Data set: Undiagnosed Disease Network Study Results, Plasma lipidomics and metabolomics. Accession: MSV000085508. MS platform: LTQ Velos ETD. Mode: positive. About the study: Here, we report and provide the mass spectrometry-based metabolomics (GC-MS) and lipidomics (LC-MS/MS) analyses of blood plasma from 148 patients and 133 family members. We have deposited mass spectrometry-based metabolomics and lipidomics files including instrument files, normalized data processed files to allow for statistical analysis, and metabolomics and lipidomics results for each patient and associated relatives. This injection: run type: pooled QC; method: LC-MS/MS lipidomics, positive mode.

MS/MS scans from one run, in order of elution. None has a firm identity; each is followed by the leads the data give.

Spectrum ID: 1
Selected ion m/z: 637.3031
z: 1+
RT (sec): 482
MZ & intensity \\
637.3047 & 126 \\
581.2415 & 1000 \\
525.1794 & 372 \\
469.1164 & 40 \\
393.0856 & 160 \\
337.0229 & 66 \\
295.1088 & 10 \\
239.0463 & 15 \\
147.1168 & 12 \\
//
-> Mass differences fit C4H8 to 581.2415. Best ion formula, uncertain: C33H51O8P2+. This ion alone may not settle the call. Confidence 0.67.

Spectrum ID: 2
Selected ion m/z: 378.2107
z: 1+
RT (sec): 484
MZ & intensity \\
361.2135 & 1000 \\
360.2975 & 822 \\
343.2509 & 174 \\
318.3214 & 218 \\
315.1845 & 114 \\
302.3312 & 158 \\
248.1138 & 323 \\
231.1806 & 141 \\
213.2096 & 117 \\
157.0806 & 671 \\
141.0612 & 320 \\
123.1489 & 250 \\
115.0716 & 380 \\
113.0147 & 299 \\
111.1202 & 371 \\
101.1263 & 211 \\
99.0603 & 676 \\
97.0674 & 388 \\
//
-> Best ion formula, uncertain: C17H32NO8+. A better scan would help confirm this.

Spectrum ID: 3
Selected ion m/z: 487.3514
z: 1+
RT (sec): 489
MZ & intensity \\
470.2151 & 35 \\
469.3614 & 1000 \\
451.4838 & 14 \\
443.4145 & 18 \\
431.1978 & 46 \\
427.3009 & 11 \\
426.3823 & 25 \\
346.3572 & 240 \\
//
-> Best ion formula, uncertain: C29H47N2O4+. A better scan would help confirm this. Much of the strong signal is not assigned to this ion.

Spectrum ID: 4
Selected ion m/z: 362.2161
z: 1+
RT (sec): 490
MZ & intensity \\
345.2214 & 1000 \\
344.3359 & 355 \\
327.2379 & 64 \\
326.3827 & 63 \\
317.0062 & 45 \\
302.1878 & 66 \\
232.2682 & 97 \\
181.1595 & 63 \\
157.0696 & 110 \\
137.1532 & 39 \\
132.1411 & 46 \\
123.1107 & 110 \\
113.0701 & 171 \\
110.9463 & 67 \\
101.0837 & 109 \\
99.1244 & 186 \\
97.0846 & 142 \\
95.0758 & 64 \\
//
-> Composition C17H32NO7+; not identified further. A better scan would help confirm this.

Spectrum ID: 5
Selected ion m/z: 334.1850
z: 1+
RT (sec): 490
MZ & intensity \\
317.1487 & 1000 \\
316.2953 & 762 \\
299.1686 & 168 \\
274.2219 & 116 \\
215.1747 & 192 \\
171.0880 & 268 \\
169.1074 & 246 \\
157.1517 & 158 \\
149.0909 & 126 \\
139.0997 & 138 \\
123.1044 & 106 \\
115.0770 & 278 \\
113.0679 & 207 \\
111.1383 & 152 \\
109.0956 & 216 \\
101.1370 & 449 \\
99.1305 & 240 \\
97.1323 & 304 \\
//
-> Small ions: 169.1074 C7H13N4O+. No formula scored well. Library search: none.

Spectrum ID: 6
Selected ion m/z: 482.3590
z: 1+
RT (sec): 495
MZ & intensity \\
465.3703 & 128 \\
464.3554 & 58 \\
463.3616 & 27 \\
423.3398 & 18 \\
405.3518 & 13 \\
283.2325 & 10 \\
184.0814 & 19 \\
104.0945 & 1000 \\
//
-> Composition C24H53NO6P+; not identified further. A better scan would help confirm this. Much of the strong signal is not assigned to this ion.

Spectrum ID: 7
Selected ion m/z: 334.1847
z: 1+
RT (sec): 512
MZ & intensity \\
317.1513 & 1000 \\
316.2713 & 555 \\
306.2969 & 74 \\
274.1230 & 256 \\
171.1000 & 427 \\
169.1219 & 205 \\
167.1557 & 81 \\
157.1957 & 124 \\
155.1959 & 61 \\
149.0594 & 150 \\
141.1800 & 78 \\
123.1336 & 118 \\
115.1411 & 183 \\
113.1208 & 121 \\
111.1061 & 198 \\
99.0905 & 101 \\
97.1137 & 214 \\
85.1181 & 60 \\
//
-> Composition C15H28NO7+; not identified further. A better scan would help confirm this.

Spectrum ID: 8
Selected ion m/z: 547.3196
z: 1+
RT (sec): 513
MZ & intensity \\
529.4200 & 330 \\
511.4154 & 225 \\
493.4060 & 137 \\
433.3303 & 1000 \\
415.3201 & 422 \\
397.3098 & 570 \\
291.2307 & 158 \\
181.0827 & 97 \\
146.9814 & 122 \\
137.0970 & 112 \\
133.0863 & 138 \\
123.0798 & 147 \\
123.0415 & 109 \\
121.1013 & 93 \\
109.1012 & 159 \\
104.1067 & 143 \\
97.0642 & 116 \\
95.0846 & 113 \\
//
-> Small ions: 121.1013 C9H13+, 109.1012 C8H13+, 104.1067 C5H14NO+, 95.0846 C7H11+. No formula scored well. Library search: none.

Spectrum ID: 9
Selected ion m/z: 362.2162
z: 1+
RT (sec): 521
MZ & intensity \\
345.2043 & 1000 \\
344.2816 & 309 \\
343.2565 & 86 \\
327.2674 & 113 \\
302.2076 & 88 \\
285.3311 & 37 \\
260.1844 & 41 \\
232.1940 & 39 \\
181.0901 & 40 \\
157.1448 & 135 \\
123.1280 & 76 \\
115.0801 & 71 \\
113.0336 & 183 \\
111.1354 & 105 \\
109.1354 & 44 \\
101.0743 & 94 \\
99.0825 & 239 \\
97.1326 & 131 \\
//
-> Composition C17H32NO7+; not identified further. A better scan would help confirm this.

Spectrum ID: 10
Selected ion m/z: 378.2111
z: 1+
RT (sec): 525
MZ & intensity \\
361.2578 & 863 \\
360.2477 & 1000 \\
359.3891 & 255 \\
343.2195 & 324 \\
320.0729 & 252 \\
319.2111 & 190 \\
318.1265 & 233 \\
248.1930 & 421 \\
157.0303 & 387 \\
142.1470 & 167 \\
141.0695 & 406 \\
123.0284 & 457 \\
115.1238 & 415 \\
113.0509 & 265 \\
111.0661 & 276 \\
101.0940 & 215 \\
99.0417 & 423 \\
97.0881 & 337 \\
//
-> Small ions: 141.0695 C11H9+, 111.0661 C4H7N4+. No formula scored well. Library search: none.

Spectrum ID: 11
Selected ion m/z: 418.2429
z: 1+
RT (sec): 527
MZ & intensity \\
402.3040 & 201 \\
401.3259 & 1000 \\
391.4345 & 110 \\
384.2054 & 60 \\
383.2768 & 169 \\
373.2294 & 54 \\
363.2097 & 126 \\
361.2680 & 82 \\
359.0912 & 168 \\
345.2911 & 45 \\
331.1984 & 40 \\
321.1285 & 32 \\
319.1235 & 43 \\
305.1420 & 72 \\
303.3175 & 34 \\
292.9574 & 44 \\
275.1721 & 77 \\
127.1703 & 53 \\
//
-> Best ion formula, uncertain: C20H36NO8+. A better scan would help confirm this. Much of the strong signal is not assigned to this ion.

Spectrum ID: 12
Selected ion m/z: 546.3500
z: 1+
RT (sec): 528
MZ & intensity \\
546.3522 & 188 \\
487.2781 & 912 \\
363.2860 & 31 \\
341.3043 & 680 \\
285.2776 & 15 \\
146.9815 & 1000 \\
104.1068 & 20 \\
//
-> Mass differences fit C3H9N to 487.2781. Probably LPC 18:0, C26H54NO7P, as [M+Na]+. Confidence 0.74.

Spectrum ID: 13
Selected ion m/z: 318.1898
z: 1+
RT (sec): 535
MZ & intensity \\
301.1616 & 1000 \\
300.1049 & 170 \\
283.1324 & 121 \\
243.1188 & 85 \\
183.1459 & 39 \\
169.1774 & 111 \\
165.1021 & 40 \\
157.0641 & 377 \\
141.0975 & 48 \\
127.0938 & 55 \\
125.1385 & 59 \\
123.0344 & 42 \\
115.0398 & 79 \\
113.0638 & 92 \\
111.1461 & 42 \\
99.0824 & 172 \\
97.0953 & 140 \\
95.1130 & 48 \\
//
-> Composition C15H28NO6+; not identified further. A better scan would help confirm this.

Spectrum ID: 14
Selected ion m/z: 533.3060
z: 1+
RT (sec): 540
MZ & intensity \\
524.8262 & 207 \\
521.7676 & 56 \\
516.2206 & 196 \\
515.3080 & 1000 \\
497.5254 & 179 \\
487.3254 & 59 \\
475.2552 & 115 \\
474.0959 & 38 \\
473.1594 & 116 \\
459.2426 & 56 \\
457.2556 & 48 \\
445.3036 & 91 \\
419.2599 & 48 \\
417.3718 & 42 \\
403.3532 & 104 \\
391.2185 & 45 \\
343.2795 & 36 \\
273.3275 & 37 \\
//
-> Best ion formula, uncertain: C30H45O8+. A better scan would help confirm this.

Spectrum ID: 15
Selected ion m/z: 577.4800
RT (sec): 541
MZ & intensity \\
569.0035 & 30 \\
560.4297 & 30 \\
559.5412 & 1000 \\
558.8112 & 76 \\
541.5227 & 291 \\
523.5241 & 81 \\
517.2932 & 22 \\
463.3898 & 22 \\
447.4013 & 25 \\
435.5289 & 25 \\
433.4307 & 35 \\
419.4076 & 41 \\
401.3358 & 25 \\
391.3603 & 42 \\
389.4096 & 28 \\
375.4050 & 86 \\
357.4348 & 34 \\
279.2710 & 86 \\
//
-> Composition C36H65O5+; not identified further. A better scan would help confirm this. Much of the strong signal is not assigned to this ion.

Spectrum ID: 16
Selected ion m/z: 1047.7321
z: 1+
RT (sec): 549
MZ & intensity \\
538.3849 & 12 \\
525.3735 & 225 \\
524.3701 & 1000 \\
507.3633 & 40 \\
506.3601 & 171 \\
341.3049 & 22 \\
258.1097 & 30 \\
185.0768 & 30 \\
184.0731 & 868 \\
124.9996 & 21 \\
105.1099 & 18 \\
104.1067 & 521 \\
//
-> Composition C52H109N2O14P2+; not identified further. Class: Glycerophospholipids. Confidence 0.99.

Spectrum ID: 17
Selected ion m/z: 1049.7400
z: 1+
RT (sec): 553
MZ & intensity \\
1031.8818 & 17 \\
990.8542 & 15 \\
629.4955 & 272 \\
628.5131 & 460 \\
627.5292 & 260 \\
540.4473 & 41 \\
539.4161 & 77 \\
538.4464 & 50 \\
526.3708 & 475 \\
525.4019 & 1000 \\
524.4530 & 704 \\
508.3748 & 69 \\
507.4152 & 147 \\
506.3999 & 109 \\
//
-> Best ion formula, uncertain: C52H109N2O14P2+. The selected precursor is its M+2 isotope peak.

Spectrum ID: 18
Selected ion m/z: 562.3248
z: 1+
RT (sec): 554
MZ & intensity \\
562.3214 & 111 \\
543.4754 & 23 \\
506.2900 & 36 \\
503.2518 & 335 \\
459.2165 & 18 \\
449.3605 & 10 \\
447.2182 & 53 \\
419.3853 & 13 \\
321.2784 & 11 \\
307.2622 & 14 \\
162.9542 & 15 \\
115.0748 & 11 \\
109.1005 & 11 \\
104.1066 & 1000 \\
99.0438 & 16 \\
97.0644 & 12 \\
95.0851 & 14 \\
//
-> Mass differences fit C3H9N to 503.2518. A weak lead: LPC 18:0, C26H54NO7P, [M+K]+. Confidence 0.69.

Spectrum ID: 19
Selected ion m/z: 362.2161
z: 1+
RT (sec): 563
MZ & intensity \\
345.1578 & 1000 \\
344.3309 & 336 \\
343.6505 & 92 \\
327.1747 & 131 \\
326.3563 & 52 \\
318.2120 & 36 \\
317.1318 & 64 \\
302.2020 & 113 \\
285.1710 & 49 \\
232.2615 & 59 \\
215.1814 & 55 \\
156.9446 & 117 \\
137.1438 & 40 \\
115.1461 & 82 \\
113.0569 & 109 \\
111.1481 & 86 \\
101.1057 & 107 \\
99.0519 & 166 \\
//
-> Composition C17H32NO7+; not identified further. A better scan would help confirm this.

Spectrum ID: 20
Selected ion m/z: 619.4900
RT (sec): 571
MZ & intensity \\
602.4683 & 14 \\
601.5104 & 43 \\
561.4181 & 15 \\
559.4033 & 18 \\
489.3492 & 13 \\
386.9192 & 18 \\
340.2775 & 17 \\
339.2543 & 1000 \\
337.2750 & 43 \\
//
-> Best ion formula, uncertain: C36H68NaO6+. A better scan would help confirm this.

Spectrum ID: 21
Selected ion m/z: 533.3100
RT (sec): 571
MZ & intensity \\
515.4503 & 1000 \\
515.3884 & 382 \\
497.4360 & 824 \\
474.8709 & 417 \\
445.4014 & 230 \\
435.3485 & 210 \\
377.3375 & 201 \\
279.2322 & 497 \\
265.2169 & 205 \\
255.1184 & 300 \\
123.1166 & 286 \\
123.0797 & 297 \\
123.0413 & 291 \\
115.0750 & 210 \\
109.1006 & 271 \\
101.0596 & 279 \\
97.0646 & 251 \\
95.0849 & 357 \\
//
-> Best ion formula, uncertain: C30H45O8+. A better scan would help confirm this.

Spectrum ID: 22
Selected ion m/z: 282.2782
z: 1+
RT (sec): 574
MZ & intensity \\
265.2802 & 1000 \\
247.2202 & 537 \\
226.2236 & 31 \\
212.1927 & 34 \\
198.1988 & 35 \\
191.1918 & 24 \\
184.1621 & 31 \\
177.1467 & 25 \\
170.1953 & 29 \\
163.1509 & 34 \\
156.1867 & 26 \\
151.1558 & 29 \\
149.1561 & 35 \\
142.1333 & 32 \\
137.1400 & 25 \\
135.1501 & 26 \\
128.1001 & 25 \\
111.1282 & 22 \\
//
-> Best ion formula, uncertain: C18H36NO+. Much of the strong signal is not assigned to this ion.

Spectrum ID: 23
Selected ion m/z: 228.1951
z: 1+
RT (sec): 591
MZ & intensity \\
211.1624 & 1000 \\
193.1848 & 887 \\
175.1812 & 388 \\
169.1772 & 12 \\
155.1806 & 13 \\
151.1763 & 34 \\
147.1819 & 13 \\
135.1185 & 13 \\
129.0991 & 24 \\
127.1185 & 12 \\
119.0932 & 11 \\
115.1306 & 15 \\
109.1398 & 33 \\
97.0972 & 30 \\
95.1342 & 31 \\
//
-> Best ion formula, uncertain: C13H26NO2+. A better scan would help confirm this. Much of the strong signal is not assigned to this ion.

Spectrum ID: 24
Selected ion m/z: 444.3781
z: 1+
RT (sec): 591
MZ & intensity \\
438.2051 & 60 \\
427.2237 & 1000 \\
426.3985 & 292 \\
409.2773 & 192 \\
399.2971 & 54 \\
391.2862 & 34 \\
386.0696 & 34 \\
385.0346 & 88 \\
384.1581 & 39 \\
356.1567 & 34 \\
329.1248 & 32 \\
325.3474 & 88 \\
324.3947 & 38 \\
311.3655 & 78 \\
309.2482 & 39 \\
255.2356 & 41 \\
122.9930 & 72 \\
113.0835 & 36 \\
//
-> Best ion formula, uncertain: C24H50N3O4+. A better scan would help confirm this. Much of the strong signal is not assigned to this ion.

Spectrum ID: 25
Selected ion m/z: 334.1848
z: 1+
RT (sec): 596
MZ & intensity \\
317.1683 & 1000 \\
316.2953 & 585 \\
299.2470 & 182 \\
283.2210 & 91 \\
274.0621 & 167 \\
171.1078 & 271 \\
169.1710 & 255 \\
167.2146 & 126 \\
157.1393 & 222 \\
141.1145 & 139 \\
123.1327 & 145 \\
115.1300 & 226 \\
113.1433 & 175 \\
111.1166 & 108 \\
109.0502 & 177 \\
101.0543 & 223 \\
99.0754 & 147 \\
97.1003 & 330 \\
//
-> Small ions: 111.1166 C8H15+, 97.1003 C7H13+. No formula scored well. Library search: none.
